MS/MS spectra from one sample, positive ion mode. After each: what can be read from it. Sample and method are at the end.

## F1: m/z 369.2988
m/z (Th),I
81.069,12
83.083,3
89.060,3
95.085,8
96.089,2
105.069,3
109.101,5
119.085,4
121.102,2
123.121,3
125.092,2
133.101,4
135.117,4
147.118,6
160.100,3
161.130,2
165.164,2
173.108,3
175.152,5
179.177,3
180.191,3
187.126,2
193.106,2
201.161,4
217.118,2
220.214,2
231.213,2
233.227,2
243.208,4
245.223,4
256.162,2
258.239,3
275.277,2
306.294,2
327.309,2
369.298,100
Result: Ion formula probably C22H41O4+. RT = 6.4 min

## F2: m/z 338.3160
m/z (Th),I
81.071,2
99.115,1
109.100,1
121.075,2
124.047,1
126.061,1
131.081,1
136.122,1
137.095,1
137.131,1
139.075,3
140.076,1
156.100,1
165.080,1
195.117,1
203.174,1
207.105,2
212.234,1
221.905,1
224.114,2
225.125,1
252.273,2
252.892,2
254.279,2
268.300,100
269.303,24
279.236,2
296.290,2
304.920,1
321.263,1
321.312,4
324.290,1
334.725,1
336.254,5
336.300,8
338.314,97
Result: Ranked ion formulas (unconfirmed): C20H40N3O+ (41% of fragment height). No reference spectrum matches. RT = 6.4 min

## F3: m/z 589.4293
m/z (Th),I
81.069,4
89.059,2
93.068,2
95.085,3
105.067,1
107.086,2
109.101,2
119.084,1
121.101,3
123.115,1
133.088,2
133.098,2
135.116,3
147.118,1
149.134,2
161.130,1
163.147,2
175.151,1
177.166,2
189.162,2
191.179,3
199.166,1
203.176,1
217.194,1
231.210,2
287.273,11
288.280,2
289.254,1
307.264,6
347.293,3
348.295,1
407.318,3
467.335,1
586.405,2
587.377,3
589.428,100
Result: Small ions: 163.147 C12H19+, 135.116 C10H15+, 123.115 C9H15+, 121.101 C9H13+, 119.084 C9H11+, 109.101 C8H13+, 95.085 C7H11+, 93.068 C7H9+, 89.059 C4H9O2+, 81.069 C6H9+. Formula: undetermined. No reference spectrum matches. RT = 6.3 min

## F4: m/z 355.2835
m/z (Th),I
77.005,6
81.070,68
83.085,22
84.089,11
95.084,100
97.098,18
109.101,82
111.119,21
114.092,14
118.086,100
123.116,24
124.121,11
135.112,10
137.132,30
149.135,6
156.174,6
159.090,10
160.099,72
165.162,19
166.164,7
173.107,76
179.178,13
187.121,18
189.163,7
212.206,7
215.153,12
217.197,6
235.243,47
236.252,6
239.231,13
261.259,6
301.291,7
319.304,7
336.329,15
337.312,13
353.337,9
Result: Ion formula probably C21H39O4+. RT = 6.5 min

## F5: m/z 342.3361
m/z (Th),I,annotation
81.067,7,
82.049,2,
83.085,31,C6H11+
86.098,2,
99.080,2,
100.111,26,C6H14N+
101.116,4,
105.032,2,
109.104,3,
114.060,3,
118.122,92,C6H16NO+
119.127,8,
133.080,2,
137.127,3,
159.079,2,
163.078,2,
165.165,3,
169.087,3,
173.108,2,
187.122,2,
196.093,3,
227.177,2,
227.202,2,
242.241,5,
243.243,3,
256.286,2,
260.144,2,
263.151,2,
268.262,2,
270.316,2,
277.182,2,
324.334,4,
325.228,3,
325.311,7,
340.316,6,
342.337,100,C21H44NO2+ (precursor)
Result: Likely formula C21H43NO2 ([M+H]+, ion C21H44NO2+). RT = 6.2 min.
Structure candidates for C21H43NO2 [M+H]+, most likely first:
- N-[(2R)-1-hydroxyhexan-2-yl]-3-methyltetradecanamide, CCCCCCCCCCCC(C)CC(=O)NC(CO)CCCC 8%
- 4-(dimethylamino)butyl pentadecanoate, CCCCCCCCCCCCCCC(=O)OCCCCN(C)C 4%
- none of these 88%

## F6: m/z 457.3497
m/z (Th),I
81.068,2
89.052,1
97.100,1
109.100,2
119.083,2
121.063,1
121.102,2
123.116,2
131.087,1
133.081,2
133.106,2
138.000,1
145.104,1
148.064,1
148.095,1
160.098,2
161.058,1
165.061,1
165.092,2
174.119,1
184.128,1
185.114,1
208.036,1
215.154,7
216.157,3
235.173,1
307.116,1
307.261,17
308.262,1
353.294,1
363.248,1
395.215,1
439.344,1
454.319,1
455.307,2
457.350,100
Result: Small ions: 148.095 C6H14NO3+, 123.116 C9H15+, 109.100 C8H13+, 97.100 C7H13+. Formula: undetermined. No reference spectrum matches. RT = 6.4 min

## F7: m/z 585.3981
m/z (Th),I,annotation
89.058,1,C4H9O2+
133.085,1,C6H13O3+
171.138,2,C10H19O2+
172.139,1,
199.169,1,C12H23O2+
227.202,2,
283.263,4,C18H35O2+
284.265,1,
583.382,1,
585.397,100,C30H58NaO9+ (precursor)
Result: Ion formula probably C30H58NaO9+. RT = 6.9 min.
Structure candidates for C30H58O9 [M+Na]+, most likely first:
- CCCCCCCCCC(=O)OCCOCCOCCOCCOCCOCCOC(=O)CCCCCCC 34%
- none of these 66%

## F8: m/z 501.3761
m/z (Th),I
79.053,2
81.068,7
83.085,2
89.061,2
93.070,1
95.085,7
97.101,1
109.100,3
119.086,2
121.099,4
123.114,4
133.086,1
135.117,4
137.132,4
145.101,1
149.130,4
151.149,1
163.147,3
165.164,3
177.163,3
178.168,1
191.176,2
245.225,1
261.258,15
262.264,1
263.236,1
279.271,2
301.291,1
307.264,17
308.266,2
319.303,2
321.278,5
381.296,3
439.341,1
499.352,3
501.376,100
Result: Small ions: 165.164 C12H21+, 163.147 C12H19+, 137.132 C10H17+, 135.117 C10H15+, 133.086 C6H13O3+, 119.086 C9H11+, 97.101 C7H13+, 95.085 C7H11+, 93.070 C7H9+, 83.085 C6H11+. Formula: undetermined. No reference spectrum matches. RT = 6.4 min

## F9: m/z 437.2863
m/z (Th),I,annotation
81.068,3,
93.070,4,C7H9+
95.085,8,C7H11+
97.100,3,C7H13+
98.983,8,
109.099,7,
120.089,2,
122.101,2,
125.062,2,
144.088,2,
149.135,3,
163.144,3,
170.085,2,
171.103,2,
175.148,3,C13H19+
177.165,3,
191.176,3,
195.123,2,
198.150,3,
207.114,2,
211.142,2,
215.125,3,
225.046,3,
235.147,2,C18H19+
252.167,2,
274.099,3,
317.242,5,C19H34NaO2+ (C4H8O4 lost)
318.247,2,
319.298,7,C22H39O+ (CH3NaO5 lost)
335.207,3,
375.291,3,
377.267,15,C23H37O4+ (H5NaO2 lost)
420.293,2,
435.214,4,
435.304,11,
437.287,100,C23H42NaO6+ (precursor)
Result: Ion formula probably C23H42NaO6+. This scan alone may not settle the call. RT = 6.4 min

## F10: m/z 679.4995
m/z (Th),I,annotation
81.070,1,
83.085,1,
89.059,7,C4H9O2+
95.084,1,
133.086,8,C6H13O3+
177.112,3,
309.279,100,C20H37O2+
310.282,20,
311.285,2,
353.302,2,
635.475,1,
675.466,4,
676.468,15,
677.470,3,
679.499,1,C36H71O11+ (precursor)
Result: [M+H]+ of C36H70O11; a weak lead is CCCCCCCCCCCC(=O)OCCOCCOCCOCCOCCOCCOCCOCCOC(=O)CCCCCCC or something close to it. This scan alone may not settle the call. RT = 6.8 min.
Structure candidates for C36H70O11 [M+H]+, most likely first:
- CCCCCCCCCCCC(=O)OCCOCCOCCOCCOCCOCCOCCOCCOC(=O)CCCCCCC 63%
- none of these 37%

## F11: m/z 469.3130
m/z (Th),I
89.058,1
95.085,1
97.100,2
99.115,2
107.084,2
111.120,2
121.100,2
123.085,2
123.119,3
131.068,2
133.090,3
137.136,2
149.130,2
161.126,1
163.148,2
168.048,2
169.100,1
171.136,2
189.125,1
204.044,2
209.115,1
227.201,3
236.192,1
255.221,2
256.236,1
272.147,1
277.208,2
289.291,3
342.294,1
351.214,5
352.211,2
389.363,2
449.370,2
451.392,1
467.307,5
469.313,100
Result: Small ions: 169.100 C13H13+, 163.148 C12H19+, 121.100 C9H13+, 95.085 C7H11+. Formula: undetermined. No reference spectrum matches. RT = 6.4 min

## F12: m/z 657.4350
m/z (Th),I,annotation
83.049,5,C5H7O+
89.058,7,
101.059,4,C5H9O2+
107.048,10,C7H7O+
133.085,6,
147.080,12,C10H11O+
149.059,23,C9H9O2+
159.078,5,
161.084,6,
163.112,100,
164.115,10,
203.143,8,C14H19O+
205.121,5,C13H17O2+
219.174,42,C15H23O+
220.174,11,
227.203,4,
259.168,8,C17H23O2+
267.122,73,C14H19O5+
268.134,7,
284.265,4,
323.185,100,C18H27O5+
324.188,18,
379.245,5,C22H35O5+
415.177,16,
416.179,5,
433.185,58,C23H29O8+
434.187,12,
471.239,26,
472.235,7,
489.247,51,C27H37O8+ (C12H24 lost)
490.249,10,
527.299,30,C31H43O7+ (C8H18O lost)
528.305,9,
545.309,14,C31H45O8+ (C8H16 lost)
639.427,5,
655.439,26,
Result: The ion is C39H61O8+. RT = 6.4 min

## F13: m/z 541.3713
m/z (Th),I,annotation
89.060,1,
133.086,1,
171.138,6,
172.140,1,
227.200,5,C14H27O2+
228.203,1,
283.263,2,C18H35O2+
538.340,1,
539.354,1,
541.371,100,C28H54NaO8+ (precursor)
Result: Ion formula probably C28H54NaO8+. This scan alone may not settle the call. RT = 7.0 min

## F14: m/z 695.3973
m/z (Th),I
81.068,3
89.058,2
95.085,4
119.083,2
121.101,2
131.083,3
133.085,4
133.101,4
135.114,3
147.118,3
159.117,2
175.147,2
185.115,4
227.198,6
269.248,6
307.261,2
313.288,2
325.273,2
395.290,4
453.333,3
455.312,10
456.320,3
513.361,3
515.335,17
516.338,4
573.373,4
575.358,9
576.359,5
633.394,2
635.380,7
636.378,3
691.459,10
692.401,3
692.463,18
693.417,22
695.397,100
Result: Small ions: 159.117 C12H15+, 133.101 C10H13+, 121.101 C9H13+, 95.085 C7H11+. Formula: undetermined. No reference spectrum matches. RT = 6.3 min

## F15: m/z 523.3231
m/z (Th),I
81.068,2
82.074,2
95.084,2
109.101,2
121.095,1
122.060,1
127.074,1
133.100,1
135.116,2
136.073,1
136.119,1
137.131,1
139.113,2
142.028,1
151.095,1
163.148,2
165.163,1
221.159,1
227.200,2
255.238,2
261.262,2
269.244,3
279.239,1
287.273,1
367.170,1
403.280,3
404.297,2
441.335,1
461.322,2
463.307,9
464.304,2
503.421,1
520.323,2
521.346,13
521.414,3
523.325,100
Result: Small ions: 165.163 C12H21+, 163.148 C12H19+, 137.131 C10H17+, 135.116 C10H15+, 133.100 C10H13+, 109.101 C8H13+, 95.084 C7H11+. Formula: undetermined. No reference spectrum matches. RT = 6.2 min

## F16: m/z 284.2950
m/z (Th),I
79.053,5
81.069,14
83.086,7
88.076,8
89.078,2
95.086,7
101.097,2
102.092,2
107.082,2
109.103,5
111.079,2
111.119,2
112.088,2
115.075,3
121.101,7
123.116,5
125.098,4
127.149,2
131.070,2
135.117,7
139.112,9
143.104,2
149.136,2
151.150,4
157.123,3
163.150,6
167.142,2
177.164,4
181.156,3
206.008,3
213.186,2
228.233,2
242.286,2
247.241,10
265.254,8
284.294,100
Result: Ion formula probably C18H38NO+. RT = 7.0 min

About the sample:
Sample origin: Homo sapiens
Mass spectrometer: maXis
Sample: treatment: diet with more than 30 types of plants; method: maXis QTOF LC-MS
Project: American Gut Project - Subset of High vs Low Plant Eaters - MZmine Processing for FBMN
